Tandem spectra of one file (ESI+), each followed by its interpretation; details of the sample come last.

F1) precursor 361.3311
89.0596 161
97.1019 175 = C7H13+
117.0929 56
124.1188 46
127.1517 73
133.0851 276
136.0841 62
151.0954 1000 = C6H15O4+
165.1195 74
203.1816 56
341.3035 119
341.3657 45
343.3141 48
359.0989 47
359.1602 61
359.2152 47
361.3322 402 = C21H45O4+ (precursor)
Annotation: [M+H]+ of C21H44O4; a weak lead is 2-[2-(2-pentadecoxyethoxy)ethoxy]ethanol, CCCCCCCCCCCCCCCOCCOCCOCCO or something close to it. Eluted at 7.6 min.
Ranked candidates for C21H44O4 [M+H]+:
- 2-[2-(2-pentadecoxyethoxy)ethoxy]ethanol, CCCCCCCCCCCCCCCOCCOCCOCCO 66%
- something else 34%

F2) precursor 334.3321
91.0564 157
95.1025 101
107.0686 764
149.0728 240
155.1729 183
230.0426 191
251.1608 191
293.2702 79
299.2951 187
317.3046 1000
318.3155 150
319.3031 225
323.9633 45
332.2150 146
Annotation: Tentative composition C19H44NO3+. This ion alone may not settle the call. Some main peaks are unassigned, so the spectrum may be mixed. Eluted at 7.6 min.

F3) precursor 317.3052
89.0614 188
107.0700 1000 = C4H11O3+
113.0441 41
127.1515 55
153.1649 90
275.1908 55
315.2596 47
317.3032 115 = C19H41O3+ (precursor)
Annotation: Tentative composition C19H41O3+. This scan alone may not settle the call. Eluted at 7.6 min.

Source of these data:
Organism or sample type: Homo sapiens
MS platform: maXis
Preparation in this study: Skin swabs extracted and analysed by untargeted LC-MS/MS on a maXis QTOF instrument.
Material: skin swab
Clinical group: psoriasis
Study: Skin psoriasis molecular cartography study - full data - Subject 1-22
